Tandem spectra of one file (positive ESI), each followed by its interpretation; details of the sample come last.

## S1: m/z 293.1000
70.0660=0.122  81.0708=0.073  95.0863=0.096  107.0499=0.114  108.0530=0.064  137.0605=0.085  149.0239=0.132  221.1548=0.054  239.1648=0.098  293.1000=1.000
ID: Fragments with one fitting formula: 137.0605 C8H9O2+, 107.0499 C7H7O+, 95.0863 C7H11+, 81.0708 C6H9+. Elutes at 346 s.

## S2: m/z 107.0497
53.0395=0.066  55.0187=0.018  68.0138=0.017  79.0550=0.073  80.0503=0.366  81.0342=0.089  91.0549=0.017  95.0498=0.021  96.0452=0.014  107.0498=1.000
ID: The ion is C7H7O+. Possibly formed in the source. Elutes at 346 s.

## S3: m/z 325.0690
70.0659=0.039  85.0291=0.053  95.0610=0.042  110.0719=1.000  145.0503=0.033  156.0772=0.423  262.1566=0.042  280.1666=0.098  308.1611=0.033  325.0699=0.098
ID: Fragments with one fitting formula: 156.0772 C6H10N3O2+, 110.0719 C5H8N3+, 85.0291 C4H5O2+. Commonly read as 110.0719 (histidine immonium), though other structures fit. Elutes at 346 s.

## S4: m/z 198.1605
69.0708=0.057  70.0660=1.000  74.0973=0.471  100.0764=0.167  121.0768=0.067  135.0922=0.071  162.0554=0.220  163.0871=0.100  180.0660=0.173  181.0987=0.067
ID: Tentative composition C10H20N3O+. Another ion of the same compound would help confirm this. Elutes at 347 s.
Annotated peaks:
- 69.0708 C5H9+
- 70.0660 C4H8N+
- 74.0973 C4H12N+
- 100.0764 C5H10NO+ (loss of C5H10N2)
- 121.0768 C7H9N2+ (loss of C3H11NO)
- 135.0922 C8H11N2+ (loss of C2H9NO)

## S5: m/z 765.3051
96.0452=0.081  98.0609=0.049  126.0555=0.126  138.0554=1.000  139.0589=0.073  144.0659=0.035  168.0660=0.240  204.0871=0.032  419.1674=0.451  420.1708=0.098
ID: Fragments with one fitting formula: 168.0660 C8H10NO3+, 138.0554 C7H8NO2+, 126.0555 C6H8NO2+, 96.0452 C5H6NO+. Elutes at 347 s.

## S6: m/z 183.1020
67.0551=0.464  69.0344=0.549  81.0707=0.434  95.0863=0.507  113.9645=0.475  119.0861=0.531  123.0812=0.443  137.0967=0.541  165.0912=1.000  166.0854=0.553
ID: Losses from the precursor: H2O to 165.0912, CH2O2 to 137.0967, C2H4O2 to 123.0812, CH2O2 + H2O to 119.0861. Fragments with one fitting formula: 137.0967 C9H13O+, 123.0812 C8H11O+, 119.0861 C9H11+, 95.0863 C7H11+, 81.0707 C6H9+, 69.0344 C4H5O+. Elutes at 347 s.

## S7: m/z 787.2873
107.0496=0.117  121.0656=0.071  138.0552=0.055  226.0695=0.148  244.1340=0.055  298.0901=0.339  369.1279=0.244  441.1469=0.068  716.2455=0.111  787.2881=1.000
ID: Fragments with one fitting formula: 121.0656 C8H9O+, 107.0496 C7H7O+. Elutes at 348 s.

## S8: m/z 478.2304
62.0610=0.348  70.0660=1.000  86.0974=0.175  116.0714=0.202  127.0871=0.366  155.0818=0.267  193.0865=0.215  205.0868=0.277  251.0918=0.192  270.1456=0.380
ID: Fragments with one fitting formula: 155.0818 C7H11N2O2+, 127.0871 C6H11N2O+, 116.0714 C5H10NO2+, 86.0974 C5H12N+. Commonly read as 86.0974 (leucine or isoleucine immonium), though other structures fit. Elutes at 348 s.

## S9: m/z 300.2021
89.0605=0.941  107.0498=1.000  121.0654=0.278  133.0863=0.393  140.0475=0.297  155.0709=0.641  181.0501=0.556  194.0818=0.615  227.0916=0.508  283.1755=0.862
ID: [M+NH4]+ of C12H26O7; best candidate, uncertain: Hexaethylene glycol, OCCOCCOCCOCCOCCOCCO. Elutes at 348 s.
Annotated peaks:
- 89.0605 C4H9O2+
- 107.0498 C7H7O+
- 121.0654 C8H9O+
- 133.0863 C6H13O3+
- 140.0475 C7H8O3+•
- 155.0709 C8H11O3+
Candidates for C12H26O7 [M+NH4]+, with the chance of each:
- Hexaethylene glycol, OCCOCCOCCOCCOCCOCCO (0.57)
- none of these (0.43)

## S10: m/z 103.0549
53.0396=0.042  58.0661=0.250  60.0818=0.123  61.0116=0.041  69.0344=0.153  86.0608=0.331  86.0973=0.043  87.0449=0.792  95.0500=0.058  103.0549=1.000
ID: The ion is C8H7+. Possibly formed in the source. Some main peaks are unassigned, so the spectrum may be mixed. Elutes at 350 s.

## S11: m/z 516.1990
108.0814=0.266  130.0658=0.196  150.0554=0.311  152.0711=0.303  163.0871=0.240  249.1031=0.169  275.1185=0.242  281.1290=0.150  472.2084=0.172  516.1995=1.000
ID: Likely formula C25H29N3O9 ([M+H]+, ion C25H30N3O9+). Elutes at 350 s.
Annotated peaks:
- 108.0814 C7H10N+
- 130.0658 C9H8N+
- 150.0554 C8H8NO2+
- 152.0711 C8H10NO2+
- 163.0871 C9H11N2O+
- 249.1031 C16H13N2O+
- 275.1185 C18H15N2O+
- 281.1290 C17H17N2O2+
- 516.1995 C25H30N3O9+ precursor
Candidates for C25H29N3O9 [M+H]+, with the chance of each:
- Cc1ncc(COC2OC(CO)C(O)C(O)C2O)c(C2NC(C(=O)O)Cc3c2[nH]c2ccccc32)c1O (in silico) (0.21)
- none of these (0.79)

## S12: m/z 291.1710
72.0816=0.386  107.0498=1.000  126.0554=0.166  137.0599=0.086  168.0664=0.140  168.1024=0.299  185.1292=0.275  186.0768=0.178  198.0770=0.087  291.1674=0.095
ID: Likely formula C16H22N2O3 ([M+H]+, ion C16H23N2O3+). Elutes at 350 s.
Annotated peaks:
- 72.0816 C4H10N+
- 107.0498 C7H7O+
- 126.0554 C6H8NO2+
- 137.0599 C8H9O2+
- 168.0664 C8H10NO3+
- 168.1024 C9H14NO2+
- 185.1292 C9H17N2O2+

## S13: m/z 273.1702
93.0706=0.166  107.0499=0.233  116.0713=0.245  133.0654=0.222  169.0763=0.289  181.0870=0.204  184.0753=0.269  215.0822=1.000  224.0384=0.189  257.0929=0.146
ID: Likely formula C14H24O5 ([M+H]+, ion C14H25O5+). Some main peaks are unassigned, so the spectrum may be mixed. Elutes at 350 s.

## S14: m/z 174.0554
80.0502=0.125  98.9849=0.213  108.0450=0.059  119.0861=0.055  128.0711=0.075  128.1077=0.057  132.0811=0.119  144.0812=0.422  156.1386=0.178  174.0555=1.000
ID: Tentative composition C10H8NO2+. Another ion of the same compound would help confirm this. Elutes at 351 s.

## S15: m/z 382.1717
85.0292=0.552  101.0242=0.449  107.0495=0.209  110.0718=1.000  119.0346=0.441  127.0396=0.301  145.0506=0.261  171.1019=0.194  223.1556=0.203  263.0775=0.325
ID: Fragments with one fitting formula: 145.0506 C6H9O4+, 127.0396 C6H7O3+, 119.0346 C4H7O4+, 110.0718 C5H8N3+, 107.0495 C7H7O+, 101.0242 C4H5O3+, 85.0292 C4H5O2+. Commonly read as 110.0718 (histidine immonium), though other structures fit. Elutes at 351 s.

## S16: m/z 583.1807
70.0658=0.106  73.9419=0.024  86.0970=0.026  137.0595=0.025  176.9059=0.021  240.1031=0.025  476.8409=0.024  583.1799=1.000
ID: Fragments with one fitting formula: 86.0970 C5H12N+, 70.0658 C4H8N+. Commonly read as 86.0970 (leucine or isoleucine immonium), 70.0658 (proline immonium), though other structures fit. Elutes at 352 s.

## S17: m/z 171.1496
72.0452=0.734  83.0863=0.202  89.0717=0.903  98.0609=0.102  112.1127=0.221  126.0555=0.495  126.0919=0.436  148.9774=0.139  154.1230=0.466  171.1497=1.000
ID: Likely formula C9H18N2O ([M+H]+, ion C9H19N2O+). Elutes at 352 s.
Annotated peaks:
- 72.0452 C3H6NO+ (loss of C6H13N)
- 83.0863 C6H11+ (loss of C3H8N2O)
- 89.0717 C3H9N2O+ (loss of C6H10)
- 98.0609 C5H8NO+ (loss of C4H11N)
- 112.1127 C7H14N+ (loss of C2H5NO)
- 126.0919 C7H12NO+ (loss of C2H7N)
- 154.1230 C9H16NO+ (loss of NH3)
- 171.1497 C9H19N2O+ precursor

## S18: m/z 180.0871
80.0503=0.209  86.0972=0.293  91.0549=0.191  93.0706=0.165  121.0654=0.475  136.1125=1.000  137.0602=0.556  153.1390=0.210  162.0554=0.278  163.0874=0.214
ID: Tentative composition C6H14NO5+. Some main peaks are unassigned, so the spectrum may be mixed. Elutes at 352 s.

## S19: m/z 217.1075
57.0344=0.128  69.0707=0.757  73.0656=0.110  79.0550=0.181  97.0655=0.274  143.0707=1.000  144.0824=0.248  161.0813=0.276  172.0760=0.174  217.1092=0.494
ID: Likely formula C10H16O5 ([M+H]+, ion C10H17O5+). Elutes at 354 s.
Annotated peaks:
- 57.0344 C3H5O+
- 69.0707 C5H9+
- 73.0656 C4H9O+
- 79.0550 C6H7+
- 97.0655 C6H9O+
- 143.0707 C7H11O3+ (loss of C3H6O2)
- 161.0813 C7H13O4+ (loss of C3H4O)
- 217.1092 C10H17O5+ precursor

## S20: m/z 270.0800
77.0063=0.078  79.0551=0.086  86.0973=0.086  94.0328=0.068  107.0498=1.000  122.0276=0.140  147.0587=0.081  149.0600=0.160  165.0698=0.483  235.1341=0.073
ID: Likely formula C12H15NO4S ([M+H]+, ion C12H16NO4S+). Elutes at 354 s.
Annotated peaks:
- 77.0063 C2H5OS+
- 79.0551 C6H7+
- 86.0973 C5H12N+
- 94.0328 C2H8NOS+
- 107.0498 C7H7O+
- 122.0276 C3H8NO2S+
- 149.0600 C9H9O2+

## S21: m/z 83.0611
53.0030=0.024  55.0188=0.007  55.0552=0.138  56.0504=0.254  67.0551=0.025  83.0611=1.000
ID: Tentative composition C4H7N2+. Elutes at 354 s.
Annotated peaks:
- 56.0504 C3H6N+ (loss of HCN)
- 83.0611 C4H7N2+ precursor
Candidates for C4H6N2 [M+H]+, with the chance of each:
- Fomepizole, Cc1cn[nH]c1 (0.09)
- 4-methylimidazole, Cc1cnc[nH]1 (0.07)
- 1-Methylimidazole, Cn1ccnc1 (0.05)
- 2-Methylimidazole, Cc1ncc[nH]1 (0.04)
- none of these (0.75)

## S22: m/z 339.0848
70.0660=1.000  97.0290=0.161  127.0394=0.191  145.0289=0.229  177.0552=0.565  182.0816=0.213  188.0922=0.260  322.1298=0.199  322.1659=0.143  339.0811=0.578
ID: Fragments with one fitting formula: 127.0394 C6H7O3+, 97.0290 C5H5O2+. Elutes at 354 s.

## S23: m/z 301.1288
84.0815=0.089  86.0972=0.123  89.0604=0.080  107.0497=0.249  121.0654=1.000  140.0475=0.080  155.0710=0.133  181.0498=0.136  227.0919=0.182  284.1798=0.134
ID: Losses from the precursor: C6H10O4 to 155.0710, C6H12O6 to 121.0654. Fragments with one fitting formula: 155.0710 C8H11O3+, 121.0654 C8H9O+, 107.0497 C7H7O+, 89.0604 C4H9O2+, 86.0972 C5H12N+, 84.0815 C5H10N+. Elutes at 354 s.

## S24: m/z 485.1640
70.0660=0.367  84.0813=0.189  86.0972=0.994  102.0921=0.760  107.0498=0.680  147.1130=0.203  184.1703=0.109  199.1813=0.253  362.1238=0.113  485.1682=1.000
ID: Fragments with one fitting formula: 107.0498 C7H7O+, 102.0921 C5H12NO+, 86.0972 C5H12N+, 84.0813 C5H10N+. Commonly read as 86.0972 (leucine or isoleucine immonium), 84.0813 (lysine or pipecolate immonium), though other structures fit. Elutes at 355 s.

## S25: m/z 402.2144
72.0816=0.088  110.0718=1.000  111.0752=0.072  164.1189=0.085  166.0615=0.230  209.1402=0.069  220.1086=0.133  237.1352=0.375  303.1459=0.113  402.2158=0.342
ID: [M+H]+ of C20H27N5O4; a weak lead is CC(C)C(N)C(=O)NC(Cc1cnc[nH]1)C(=O)NC(Cc1ccccc1)C(=O)O or something close to it. Elutes at 356 s.
Annotated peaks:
- 72.0816 C4H10N+
- 110.0718 C5H8N3+
- 164.1189 C9H14N3+
- 166.0615 C7H8N3O2+
- 209.1402 C10H17N4O+
- 220.1086 C11H14N3O2+
- 237.1352 C11H17N4O2+
- 303.1459 C15H19N4O3+ (loss of C5H9NO)
- 402.2158 C20H28N5O4+ precursor
Candidates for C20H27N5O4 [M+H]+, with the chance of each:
- CC(C)C(N)C(=O)NC(Cc1cnc[nH]1)C(=O)NC(Cc1ccccc1)C(=O)O (0.43)
- none of these (0.57)

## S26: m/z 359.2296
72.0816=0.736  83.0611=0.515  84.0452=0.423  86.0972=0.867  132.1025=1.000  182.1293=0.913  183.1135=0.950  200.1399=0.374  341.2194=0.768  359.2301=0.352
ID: [M+H]+ of C16H30N4O5; a weak lead is Gln-Val-Leu, CC(C)CC(NC(=O)C(NC(=O)C(N)CCC(N)=O)C(C)C)C(=O)O or something close to it. Elutes at 356 s.
Annotated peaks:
- 72.0816 C4H10N+
- 83.0611 C4H7N2+
- 84.0452 C4H6NO+
- 86.0972 C5H12N+
- 132.1025 C6H14NO2+
- 182.1293 C9H16N3O+
- 183.1135 C9H15N2O2+
- 200.1399 C9H18N3O2+
- 341.2194 C16H29N4O4+ (loss of H2O)
- 359.2301 C16H31N4O5+ precursor
Candidates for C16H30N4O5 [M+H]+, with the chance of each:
- Gln-Val-Leu, CC(C)CC(NC(=O)C(NC(=O)C(N)CCC(N)=O)C(C)C)C(=O)O (0.17)
- Gln-Val-Ile, CCC(C)C(NC(=O)C(NC(=O)C(N)CCC(N)=O)C(C)C)C(=O)O (0.12)
- none of these (0.71)

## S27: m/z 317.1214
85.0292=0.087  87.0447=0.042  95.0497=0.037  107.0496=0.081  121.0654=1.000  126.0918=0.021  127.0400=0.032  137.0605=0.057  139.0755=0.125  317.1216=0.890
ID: Likely formula C12H22O8 ([M+Na]+, ion C12H22NaO8+). This scan alone may not settle the call. Elutes at 357 s.
Annotated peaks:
- 85.0292 C4H5O2+
- 87.0447 C4H7O2+
- 107.0496 C7H7O+
- 121.0654 C8H9O+
- 137.0605 C8H9O2+
- 139.0755 C8H11O2+
- 317.1216 C12H22NaO8+ precursor

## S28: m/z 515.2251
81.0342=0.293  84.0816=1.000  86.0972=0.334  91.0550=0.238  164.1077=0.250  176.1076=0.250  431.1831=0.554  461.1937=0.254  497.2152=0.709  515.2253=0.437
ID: Losses from the precursor: H2O to 497.2152, 3 H2O to 461.1937. Candidate ion formulas, none certain: C23H35N2O11+, score 0.61. If C23H35N2O11+: fragments: 497.2152 C23H33N2O10+, 461.1937 C23H29N2O8+, 431.1831 C22H27N2O7+, 176.1076 C11H14NO+, 164.1077 C10H14NO+, 91.0550 C7H7+, 86.0972 C5H12N+, 84.0816 C5H10N+, 81.0342 C5H5O+. Elutes at 358 s.

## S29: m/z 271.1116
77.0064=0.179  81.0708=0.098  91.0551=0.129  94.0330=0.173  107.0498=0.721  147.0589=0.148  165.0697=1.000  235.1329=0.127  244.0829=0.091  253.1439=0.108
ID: Candidate ion formulas, none certain: C12H19N2O3S+, score 0.61. Top candidate: [M+H]+ of C12H18N2O3S. If C12H19N2O3S+: peaks explained: 165.0697 C5H13N2O2S+, 147.0589 C5H11N2OS+, 107.0498 C7H7O+, 94.0330 C2H8NOS+, 91.0551 C7H7+, 81.0708 C6H9+, 77.0064 C2H5OS+. Elutes at 358 s.

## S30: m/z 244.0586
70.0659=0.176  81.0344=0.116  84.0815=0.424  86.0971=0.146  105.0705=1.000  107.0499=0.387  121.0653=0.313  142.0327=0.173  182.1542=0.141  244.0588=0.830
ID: Tentative composition C11H11NNaO4+. Another ion of the same compound would help confirm this. Elutes at 360 s.
Annotated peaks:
- 70.0659 C4H8N+
- 81.0344 C5H5O+
- 105.0705 C8H9+
- 107.0499 C7H7O+
- 121.0653 C8H9O+
- 244.0588 C11H11NNaO4+ precursor

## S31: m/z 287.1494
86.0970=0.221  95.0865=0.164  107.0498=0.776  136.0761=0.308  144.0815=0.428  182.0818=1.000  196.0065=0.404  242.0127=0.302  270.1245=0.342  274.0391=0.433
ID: Losses from the precursor: NH3 to 270.1245. Fragments with one fitting formula: 144.0815 C10H10N+, 136.0761 C8H10NO+, 107.0498 C7H7O+, 95.0865 C7H11+, 86.0970 C5H12N+. Commonly read as 136.0761 (tyrosine immonium), 86.0970 (leucine or isoleucine immonium), though other structures fit. Elutes at 361 s.

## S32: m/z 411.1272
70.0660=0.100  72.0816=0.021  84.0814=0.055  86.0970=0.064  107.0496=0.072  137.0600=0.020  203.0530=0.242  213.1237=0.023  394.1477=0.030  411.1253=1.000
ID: Fragments with one fitting formula: 107.0496 C7H7O+, 86.0970 C5H12N+, 84.0814 C5H10N+, 72.0816 C4H10N+. Commonly read as 86.0970 (leucine or isoleucine immonium), 84.0814 (lysine or pipecolate immonium), though other structures fit. Elutes at 361 s.

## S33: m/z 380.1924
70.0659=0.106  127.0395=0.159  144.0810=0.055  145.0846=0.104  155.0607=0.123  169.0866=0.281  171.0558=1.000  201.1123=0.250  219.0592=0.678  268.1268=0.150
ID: Tentative composition C17H26N5O5+. This scan alone may not settle the call. Elutes at 361 s.
Annotated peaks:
- 70.0659 C4H8N+
- 127.0395 C6H7O3+
- 144.0810 C10H10N+
- 155.0607 C10H7N2+
- 169.0866 C9H13O3+
- 171.0558 C10H7N2O+

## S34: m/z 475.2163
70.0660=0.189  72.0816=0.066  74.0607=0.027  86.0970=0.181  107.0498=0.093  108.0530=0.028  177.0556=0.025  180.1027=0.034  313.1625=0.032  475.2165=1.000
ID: Fragments with one fitting formula: 107.0498 C7H7O+, 86.0970 C5H12N+, 74.0607 C3H8NO+, 72.0816 C4H10N+. Commonly read as 86.0970 (leucine or isoleucine immonium), though other structures fit. Elutes at 361 s.

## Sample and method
Source: Cyrtopodium glutiniferum
MS platform: Q Exactive Plus
Preparation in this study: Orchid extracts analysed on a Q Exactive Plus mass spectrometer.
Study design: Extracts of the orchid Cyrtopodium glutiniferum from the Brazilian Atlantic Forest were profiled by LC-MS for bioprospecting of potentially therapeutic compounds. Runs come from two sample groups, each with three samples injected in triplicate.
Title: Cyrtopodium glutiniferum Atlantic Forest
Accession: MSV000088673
